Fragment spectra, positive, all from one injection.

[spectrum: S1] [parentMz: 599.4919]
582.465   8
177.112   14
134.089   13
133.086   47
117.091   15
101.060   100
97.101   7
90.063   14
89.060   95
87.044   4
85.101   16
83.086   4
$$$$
Tentatively CCCCCCCCCCCCCCCOCCOCCOCCOCCOCCOCCOCCOCCO or a related isomer (C31H64O9, [M+NH4]+). The selected precursor is its M+1 isotope peak. (p = 0.61). Observed at 696 s.

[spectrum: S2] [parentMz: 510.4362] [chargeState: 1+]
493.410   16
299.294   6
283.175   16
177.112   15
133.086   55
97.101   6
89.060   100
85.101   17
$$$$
Tentatively CCCCCCCCCCCCCCCOCCOCCOCCOCCOCCOCCO or a related isomer (C27H56O7, [M+NH4]+). (p = 0.51). Observed at 697 s.
Ranked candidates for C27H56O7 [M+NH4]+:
- CCCCCCCCCCCCCCCOCCOCCOCCOCCOCCOCCO, p=0.51
- other, p=0.49
Peak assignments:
- 493.410 = C27H57O7+ (loss of NH3)
- 283.175 = C12H27O7+
- 97.101 = C7H13+
- 85.101 = C6H13+

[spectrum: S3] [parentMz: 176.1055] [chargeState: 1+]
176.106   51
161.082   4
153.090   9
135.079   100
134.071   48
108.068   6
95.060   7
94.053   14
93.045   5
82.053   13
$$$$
Small ions: 134.071 C7H8N3+. Observed at 695 s.

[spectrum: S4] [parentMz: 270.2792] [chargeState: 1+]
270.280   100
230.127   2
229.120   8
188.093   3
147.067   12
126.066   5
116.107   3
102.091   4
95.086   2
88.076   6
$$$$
Reads as siloxane background ion. (p = 0.95). Observed at 691 s.

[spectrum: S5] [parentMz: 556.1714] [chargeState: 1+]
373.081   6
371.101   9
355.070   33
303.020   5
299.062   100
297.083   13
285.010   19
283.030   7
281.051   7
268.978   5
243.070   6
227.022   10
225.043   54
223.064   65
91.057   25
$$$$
Reads as siloxane background ion. (p = 0.95). Observed at 697 s.

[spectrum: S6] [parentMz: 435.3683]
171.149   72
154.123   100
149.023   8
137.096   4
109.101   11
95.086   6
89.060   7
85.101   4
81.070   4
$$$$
Tentative composition C24H51O6+. Some main peaks are unassigned, so the spectrum may be mixed. Observed at 684 s.

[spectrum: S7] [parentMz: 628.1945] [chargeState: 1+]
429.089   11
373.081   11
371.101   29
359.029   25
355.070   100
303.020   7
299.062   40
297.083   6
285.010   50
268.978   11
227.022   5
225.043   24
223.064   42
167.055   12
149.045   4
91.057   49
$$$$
Reads as siloxane background ion. (p = 0.95). Observed at 693 s.

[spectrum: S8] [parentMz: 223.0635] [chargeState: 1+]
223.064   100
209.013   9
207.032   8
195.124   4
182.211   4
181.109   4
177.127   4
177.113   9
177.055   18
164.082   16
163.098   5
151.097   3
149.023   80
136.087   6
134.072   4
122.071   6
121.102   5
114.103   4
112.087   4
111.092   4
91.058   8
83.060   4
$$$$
Small ions: 163.098 C8H11N4+, 136.087 C7H10N3+, 122.071 C6H8N3+, 111.092 C6H11N2+, 83.060 C4H7N2+. Observed at 692 s.

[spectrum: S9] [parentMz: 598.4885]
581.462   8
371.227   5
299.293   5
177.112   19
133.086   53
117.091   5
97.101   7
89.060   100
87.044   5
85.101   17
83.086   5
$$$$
Tentatively CCCCCCCCCCCCCCCOCCOCCOCCOCCOCCOCCOCCOCCO or a related isomer (C31H64O9, [M+NH4]+). Class: Organooxygen compounds. (p = 0.68). Observed at 695 s.
Ranked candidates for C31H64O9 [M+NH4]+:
- CCCCCCCCCCCCCCCOCCOCCOCCOCCOCCOCCOCCOCCO, p=0.68
- other, p=0.32
Peak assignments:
- 581.462 = C31H65O9+ (loss of NH3)
- 371.227 = C16H35O9+
- 299.293 = C19H39O2+
- 117.091 = C6H13O2+
- 97.101 = C7H13+
- 87.044 = C4H7O2+
- 85.101 = C6H13+
- 83.086 = C6H11+

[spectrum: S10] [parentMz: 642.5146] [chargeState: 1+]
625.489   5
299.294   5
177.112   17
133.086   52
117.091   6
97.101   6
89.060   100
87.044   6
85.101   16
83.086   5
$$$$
Tentatively CCCCCCCCCCCCCCCOCCOCCOCCOCCOCCOCCOCCOCCOCCO or a related isomer (C33H68O10, [M+NH4]+). (p = 0.52). Observed at 694 s.
Ranked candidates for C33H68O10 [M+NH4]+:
- CCCCCCCCCCCCCCCOCCOCCOCCOCCOCCOCCOCCOCCOCCO, p=0.52
- other, p=0.48
Peak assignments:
- 625.489 = C33H69O10+ (loss of NH3)
- 299.294 = C19H39O2+
- 177.112 = C8H17O4+
- 133.086 = C6H13O3+
- 117.091 = C6H13O2+
- 97.101 = C7H13+
- 89.060 = C4H9O2+
- 87.044 = C4H7O2+
- 85.101 = C6H13+
- 83.086 = C6H11+

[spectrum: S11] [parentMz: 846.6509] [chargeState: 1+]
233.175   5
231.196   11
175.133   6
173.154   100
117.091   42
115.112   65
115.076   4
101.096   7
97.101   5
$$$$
Likely formula C43H88O14 ([M+NH4]+, ion C43H92NO14+). (p = 0.84). Observed at 688 s.
Ranked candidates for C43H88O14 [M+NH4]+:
- CCCCOCC(C)OCC(C)OCC(C)OCC(C)OCC(C)OCC(C)OCC(C)OCC(C)OCC(C)OCC(C)OCC(C)OCC(C)OCC(C)O (in silico), p=0.17
- CCCCOC(C)COC(C)COC(C)COC(C)COC(C)COC(C)COC(C)COC(C)COC(C)COC(C)COC(C)COC(C)COC(C)CO, p=0.09
- other, p=0.74
Peak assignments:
- 233.175 = C12H25O4+
- 231.196 = C13H27O3+
- 175.133 = C9H19O3+
- 173.154 = C10H21O2+
- 117.091 = C6H13O2+
- 115.112 = C7H15O+
- 115.076 = C6H11O2+
- 101.096 = C6H13O+
- 97.101 = C7H13+

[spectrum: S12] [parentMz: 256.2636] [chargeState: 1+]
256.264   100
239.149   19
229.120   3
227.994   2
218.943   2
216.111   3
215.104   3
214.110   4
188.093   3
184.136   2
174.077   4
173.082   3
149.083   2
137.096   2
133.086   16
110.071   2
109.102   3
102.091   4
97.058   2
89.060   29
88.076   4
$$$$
Small ions: 102.091 C5H12NO+, 88.076 C4H10NO+. Observed at 688 s.

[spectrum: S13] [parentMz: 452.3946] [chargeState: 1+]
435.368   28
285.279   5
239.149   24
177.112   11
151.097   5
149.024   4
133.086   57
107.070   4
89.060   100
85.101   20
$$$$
Tentatively CCCCCCCCCCCCCCOCCOCCOCCOCCOCCO or a related isomer (C24H50O6, [M+NH4]+). (p = 0.54). Observed at 684 s.
Ranked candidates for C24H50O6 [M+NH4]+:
- CCCCCCCCCCCCCCOCCOCCOCCOCCOCCO, p=0.54
- other, p=0.46
Peak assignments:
- 435.368 = C24H51O6+ (loss of NH3)
- 239.149 = C10H23O6+
- 151.097 = C6H15O4+
- 107.070 = C4H11O3+
- 85.101 = C6H13+

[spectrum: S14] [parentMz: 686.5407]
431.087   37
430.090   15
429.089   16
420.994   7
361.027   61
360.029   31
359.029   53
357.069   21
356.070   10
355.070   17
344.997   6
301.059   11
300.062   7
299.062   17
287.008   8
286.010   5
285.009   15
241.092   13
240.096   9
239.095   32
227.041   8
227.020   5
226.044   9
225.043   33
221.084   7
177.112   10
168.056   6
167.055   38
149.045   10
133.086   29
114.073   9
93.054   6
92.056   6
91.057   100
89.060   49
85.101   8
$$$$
Tentative composition C35H76NO11+. This scan alone may not settle the call. Observed at 694 s.

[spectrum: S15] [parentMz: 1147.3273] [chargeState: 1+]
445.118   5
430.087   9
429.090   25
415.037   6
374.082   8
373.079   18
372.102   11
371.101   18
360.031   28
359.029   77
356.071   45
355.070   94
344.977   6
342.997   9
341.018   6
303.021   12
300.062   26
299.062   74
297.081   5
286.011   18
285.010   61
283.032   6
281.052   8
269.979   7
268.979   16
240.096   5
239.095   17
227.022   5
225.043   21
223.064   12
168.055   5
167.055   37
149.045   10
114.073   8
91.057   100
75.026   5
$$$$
Reads as siloxane background ion. (p = 0.95). Observed at 687 s.

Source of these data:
Source given for the study: environmental samples
Mass spectrometer: Q Exactive
Method: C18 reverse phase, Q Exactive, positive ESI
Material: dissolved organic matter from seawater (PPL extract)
Extract: solid phase extraction (PPL), methanol
Study: Lab ETNP 2017 and 2018
